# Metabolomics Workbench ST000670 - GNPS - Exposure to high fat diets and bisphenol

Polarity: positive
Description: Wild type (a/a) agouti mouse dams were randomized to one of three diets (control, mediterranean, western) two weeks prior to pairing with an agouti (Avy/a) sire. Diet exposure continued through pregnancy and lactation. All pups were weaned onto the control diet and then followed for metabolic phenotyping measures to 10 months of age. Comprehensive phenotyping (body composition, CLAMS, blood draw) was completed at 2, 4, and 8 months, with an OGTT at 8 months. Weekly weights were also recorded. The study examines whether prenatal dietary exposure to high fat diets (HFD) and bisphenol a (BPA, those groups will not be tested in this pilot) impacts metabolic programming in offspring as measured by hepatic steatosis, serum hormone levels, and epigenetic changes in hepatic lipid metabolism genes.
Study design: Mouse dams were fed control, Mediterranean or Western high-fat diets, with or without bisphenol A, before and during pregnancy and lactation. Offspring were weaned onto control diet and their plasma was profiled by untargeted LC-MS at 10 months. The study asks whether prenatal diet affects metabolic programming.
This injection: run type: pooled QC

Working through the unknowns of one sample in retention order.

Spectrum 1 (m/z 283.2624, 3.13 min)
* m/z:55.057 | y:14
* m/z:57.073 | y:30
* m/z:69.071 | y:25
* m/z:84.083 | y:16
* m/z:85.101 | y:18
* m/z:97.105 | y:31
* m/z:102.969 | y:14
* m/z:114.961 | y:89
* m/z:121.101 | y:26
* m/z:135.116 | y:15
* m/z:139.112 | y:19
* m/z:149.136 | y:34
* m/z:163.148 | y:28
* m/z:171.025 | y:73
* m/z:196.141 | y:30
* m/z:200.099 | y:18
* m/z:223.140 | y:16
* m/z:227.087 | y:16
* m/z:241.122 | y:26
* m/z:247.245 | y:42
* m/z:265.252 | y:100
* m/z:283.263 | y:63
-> Mass differences fit H2O to 265.252. By mass alone: 85.101 C6H13+, 69.071 C5H9+. No formula scored well. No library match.

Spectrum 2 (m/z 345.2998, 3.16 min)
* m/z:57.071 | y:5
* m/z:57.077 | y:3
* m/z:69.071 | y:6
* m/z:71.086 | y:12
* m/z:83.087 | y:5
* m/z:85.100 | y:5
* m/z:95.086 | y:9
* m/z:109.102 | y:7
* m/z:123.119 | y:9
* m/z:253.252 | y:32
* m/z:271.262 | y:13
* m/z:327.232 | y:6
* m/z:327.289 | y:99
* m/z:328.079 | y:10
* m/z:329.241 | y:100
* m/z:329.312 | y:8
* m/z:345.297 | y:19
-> Composition C20H41O4+; not identified further. Likely class: Glycerolipids.
Peak formulas, by exact mass: m/z 57.071 C4H9+; m/z 69.071 C5H9+; m/z 71.086 C5H11+; m/z 83.087 C6H11+; m/z 85.100 C6H13+; m/z 95.086 C7H11+; m/z 109.102 C8H13+; m/z 253.252 C17H33O+; m/z 271.262 C17H35O2+; m/z 327.289 C20H39O3+; m/z 345.297 C20H41O4+ precursor

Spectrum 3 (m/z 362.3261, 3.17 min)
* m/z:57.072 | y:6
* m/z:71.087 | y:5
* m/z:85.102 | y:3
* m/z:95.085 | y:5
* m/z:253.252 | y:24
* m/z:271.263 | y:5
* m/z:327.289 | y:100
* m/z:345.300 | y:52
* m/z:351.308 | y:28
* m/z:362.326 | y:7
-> Likely the lipid MG 17:0 (C20H40O4, [M+NH4]+).
Peak formulas, by exact mass: m/z 71.087 C5H11+; m/z 95.085 C7H11+; m/z 253.252 C17H33O+; m/z 271.263 C17H35O2+; m/z 327.289 C20H39O3+; m/z 345.300 C20H41O4+; m/z 362.326 C20H44NO4+ precursor

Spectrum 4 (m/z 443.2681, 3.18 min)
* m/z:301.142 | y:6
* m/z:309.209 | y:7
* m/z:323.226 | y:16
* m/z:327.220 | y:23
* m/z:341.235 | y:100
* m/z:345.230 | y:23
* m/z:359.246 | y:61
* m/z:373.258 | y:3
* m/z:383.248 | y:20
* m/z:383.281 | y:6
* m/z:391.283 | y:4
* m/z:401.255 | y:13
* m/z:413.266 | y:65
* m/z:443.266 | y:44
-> Mass differences fit C2H2O to 401.255, C2H4O2 to 383.248. No formula scored well. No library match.

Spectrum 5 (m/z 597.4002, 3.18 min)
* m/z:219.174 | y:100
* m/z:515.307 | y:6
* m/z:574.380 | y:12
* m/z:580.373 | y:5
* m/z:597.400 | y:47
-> Ion formula probably C34H53N4O5+.
Ranked candidates for C34H49N3O5 [M+NH4]+: Cn1c(=O)n(Cc2cc(C(C)(C)C)c(O)c(C(C)(C)C)c2)c(=O)n(Cc2cc(C(C)(C)C)c(O)c(C(C)(C)C)c2)c1=O, p=0.50; other, p=0.50
Peak formulas, by exact mass: m/z 219.174 C15H23O+; m/z 580.373 C34H50N3O5+; m/z 597.400 C34H53N4O5+ precursor

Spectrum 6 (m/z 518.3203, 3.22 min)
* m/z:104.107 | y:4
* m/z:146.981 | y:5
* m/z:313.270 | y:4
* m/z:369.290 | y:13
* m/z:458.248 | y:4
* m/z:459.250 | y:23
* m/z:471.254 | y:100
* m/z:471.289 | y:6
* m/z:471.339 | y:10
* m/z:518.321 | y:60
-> Composition C24H50NNaO7P+; not identified further. This scan alone may not settle the call. Much of the strong signal is not assigned to this ion.

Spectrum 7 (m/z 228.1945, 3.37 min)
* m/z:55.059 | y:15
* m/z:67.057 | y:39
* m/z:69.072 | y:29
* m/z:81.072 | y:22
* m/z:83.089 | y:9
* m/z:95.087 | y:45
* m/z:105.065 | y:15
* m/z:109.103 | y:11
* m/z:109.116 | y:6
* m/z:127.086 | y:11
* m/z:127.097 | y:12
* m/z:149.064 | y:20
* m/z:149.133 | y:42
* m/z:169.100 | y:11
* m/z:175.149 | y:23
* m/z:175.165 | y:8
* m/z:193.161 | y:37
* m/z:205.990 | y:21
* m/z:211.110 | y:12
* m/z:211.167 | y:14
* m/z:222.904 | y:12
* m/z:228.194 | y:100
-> Composition C13H26NO2+; not identified further.

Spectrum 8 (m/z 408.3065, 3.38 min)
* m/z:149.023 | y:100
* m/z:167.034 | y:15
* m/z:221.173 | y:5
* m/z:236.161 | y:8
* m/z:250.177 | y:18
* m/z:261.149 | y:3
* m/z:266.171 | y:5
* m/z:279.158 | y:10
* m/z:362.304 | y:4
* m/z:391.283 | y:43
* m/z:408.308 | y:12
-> Ion C24H42NO4+, likely [M+NH4]+ of C24H38O4; structure open. Likely class: Benzene and substituted derivatives.
Ranked candidates for C24H38O4 [M+NH4]+: Bis(2-ethylhexyl) terephthalate, CCCCC(CC)COC(=O)c1ccc(C(=O)OCC(CC)CCCC)cc1, p=0.30; bis(2-ethylhexyl) benzene-1,3-dicarboxylate, CCCCC(CC)COC(=O)c1cccc(C(=O)OCC(CC)CCCC)c1, p=0.09; dioctyl benzene-1,4-dicarboxylate, CCCCCCCCOC(=O)c1ccc(C(=O)OCCCCCCCC)cc1, p=0.06; bis(6-methylheptyl) benzene-1,3-dicarboxylate, CC(C)CCCCCOC(=O)c1cccc(C(=O)OCCCCCC(C)C)c1, p=0.04; dioctyl benzene-1,3-dicarboxylate, CCCCCCCCOC(=O)c1cccc(C(=O)OCCCCCCCC)c1, p=0.04; other, p=0.47
Peak formulas, by exact mass: m/z 149.023 C8H5O3+; m/z 167.034 C8H7O4+; m/z 221.173 C11H25O4+; m/z 279.158 C16H23O4+; m/z 362.304 C23H40NO2+; m/z 391.283 C24H39O4+; m/z 408.308 C24H42NO4+ precursor

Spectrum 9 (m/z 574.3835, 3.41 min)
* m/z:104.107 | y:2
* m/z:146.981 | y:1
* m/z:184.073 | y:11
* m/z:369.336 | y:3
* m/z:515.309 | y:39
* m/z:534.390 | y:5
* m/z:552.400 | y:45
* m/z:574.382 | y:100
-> Composition C28H58NNaO7P+; not identified further. Likely class: Glycerophospholipids.
Peak formulas, by exact mass: m/z 104.107 C5H14NO+; m/z 369.336 C23H45O3+; m/z 515.309 C25H49NaO7P+; m/z 574.382 C28H58NNaO7P+ precursor

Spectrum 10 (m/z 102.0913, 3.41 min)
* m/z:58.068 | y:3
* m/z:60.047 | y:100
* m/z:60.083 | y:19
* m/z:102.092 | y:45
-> Ion formula probably C5H12NO+. Much of the strong signal is not assigned to this ion.

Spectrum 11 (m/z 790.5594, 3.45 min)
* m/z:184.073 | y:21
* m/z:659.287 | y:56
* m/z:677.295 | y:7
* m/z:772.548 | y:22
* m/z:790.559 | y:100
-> Ion formula probably C42H81NO10P+.

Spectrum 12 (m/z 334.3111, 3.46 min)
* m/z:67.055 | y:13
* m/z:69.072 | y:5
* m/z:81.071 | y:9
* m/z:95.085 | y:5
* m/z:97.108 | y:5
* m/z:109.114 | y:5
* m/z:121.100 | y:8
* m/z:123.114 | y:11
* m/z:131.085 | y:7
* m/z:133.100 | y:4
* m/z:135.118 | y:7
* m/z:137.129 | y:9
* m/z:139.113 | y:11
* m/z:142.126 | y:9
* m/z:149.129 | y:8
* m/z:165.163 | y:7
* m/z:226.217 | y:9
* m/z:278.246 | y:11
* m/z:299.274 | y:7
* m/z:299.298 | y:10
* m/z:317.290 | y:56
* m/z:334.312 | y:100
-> Ion formula probably C22H40NO+.

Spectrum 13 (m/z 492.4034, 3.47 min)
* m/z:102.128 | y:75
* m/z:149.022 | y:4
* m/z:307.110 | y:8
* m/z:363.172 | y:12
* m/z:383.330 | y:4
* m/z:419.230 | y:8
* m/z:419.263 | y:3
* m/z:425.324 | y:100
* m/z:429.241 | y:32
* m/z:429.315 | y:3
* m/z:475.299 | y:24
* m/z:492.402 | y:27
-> Ion formula probably C30H54NO4+. This scan alone may not settle the call. Much of the strong signal is not assigned to this ion.

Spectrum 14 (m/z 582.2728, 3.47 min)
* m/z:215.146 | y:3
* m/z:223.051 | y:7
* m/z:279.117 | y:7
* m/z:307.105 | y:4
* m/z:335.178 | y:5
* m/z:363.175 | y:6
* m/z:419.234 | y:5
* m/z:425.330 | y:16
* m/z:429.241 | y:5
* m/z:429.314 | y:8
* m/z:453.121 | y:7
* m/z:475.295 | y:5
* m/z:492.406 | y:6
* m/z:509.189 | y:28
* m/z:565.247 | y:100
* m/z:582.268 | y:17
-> Ion formula probably C29H46NO7P2+.
Peak formulas, by exact mass: m/z 279.117 C22H15+; m/z 453.121 C21H27O7P2+; m/z 475.295 C28H44O4P+; m/z 509.189 C25H35O7P2+; m/z 565.247 C29H43O7P2+; m/z 582.268 C29H46NO7P2+ precursor

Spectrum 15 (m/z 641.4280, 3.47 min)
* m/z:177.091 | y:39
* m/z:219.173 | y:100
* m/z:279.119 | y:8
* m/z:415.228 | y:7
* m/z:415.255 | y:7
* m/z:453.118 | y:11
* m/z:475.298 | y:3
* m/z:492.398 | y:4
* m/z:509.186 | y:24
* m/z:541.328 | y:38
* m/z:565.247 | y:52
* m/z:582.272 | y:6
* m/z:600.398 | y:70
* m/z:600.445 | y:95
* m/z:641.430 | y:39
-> Ion formula probably C32H63N2NaO7P+. Another ion of the same compound would help confirm this.
Peak formulas, by exact mass: m/z 177.091 C11H13O2+; m/z 541.328 C27H51NaO7P+; m/z 641.430 C32H63N2NaO7P+ precursor

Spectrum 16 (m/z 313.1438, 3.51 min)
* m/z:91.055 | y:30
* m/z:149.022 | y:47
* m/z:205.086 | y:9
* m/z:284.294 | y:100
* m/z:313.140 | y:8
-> Composition C19H21O4+; not identified further. Much of the strong signal is not assigned to this ion.

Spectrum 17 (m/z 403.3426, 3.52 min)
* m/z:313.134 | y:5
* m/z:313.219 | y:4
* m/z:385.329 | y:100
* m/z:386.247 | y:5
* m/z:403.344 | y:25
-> Ranked ion formulas (unconfirmed): C23H47O5+ (score 0.85, explains 40%). Top candidate: [M+H]+ of C23H46O5. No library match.

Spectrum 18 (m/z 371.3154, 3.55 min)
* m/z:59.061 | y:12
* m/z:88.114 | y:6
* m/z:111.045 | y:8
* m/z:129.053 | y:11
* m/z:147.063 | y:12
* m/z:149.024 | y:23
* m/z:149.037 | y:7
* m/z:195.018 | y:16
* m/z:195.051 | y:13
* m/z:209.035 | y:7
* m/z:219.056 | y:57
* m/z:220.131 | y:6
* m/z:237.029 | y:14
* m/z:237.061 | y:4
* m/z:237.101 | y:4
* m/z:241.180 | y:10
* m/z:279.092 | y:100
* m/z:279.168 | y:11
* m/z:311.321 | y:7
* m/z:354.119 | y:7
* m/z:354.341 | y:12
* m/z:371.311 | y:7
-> Ion C22H43O4+, likely [M+H]+ of C22H42O4; structure open. Much of the strong signal is not assigned to this ion.

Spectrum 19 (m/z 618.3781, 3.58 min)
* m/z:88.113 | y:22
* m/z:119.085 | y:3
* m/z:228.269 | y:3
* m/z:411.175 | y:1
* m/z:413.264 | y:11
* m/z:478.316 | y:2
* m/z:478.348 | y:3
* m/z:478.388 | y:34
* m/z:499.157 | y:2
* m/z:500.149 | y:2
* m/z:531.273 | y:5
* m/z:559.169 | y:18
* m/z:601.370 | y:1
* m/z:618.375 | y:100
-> By mass alone: 119.085 C9H11+, 88.113 C5H14N+. No formula scored well. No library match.

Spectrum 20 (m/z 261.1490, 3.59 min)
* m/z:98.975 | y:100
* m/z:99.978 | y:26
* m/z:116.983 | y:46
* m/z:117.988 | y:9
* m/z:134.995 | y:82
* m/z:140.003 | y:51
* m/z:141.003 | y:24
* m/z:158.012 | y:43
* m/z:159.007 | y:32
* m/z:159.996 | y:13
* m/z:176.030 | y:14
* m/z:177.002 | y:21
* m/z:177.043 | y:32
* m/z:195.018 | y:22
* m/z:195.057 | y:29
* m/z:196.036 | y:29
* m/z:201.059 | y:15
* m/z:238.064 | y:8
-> Composition C16H21O3+; not identified further. Another ion of the same compound would help confirm this. Much of the strong signal is not assigned to this ion.

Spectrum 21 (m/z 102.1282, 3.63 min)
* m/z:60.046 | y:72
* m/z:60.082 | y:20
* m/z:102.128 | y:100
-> Ion formula probably C6H16N+.

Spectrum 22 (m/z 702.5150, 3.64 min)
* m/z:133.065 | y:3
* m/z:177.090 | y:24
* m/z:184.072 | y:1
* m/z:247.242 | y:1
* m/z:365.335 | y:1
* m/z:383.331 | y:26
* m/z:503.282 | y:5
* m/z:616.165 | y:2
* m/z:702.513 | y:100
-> Ion formula probably C39H68N5O6+.
Peak formulas, by exact mass: m/z 133.065 C9H9O+; m/z 177.090 C11H13O2+; m/z 383.331 C27H43O+; m/z 503.282 C26H39N4O6+; m/z 702.513 C39H68N5O6+ precursor
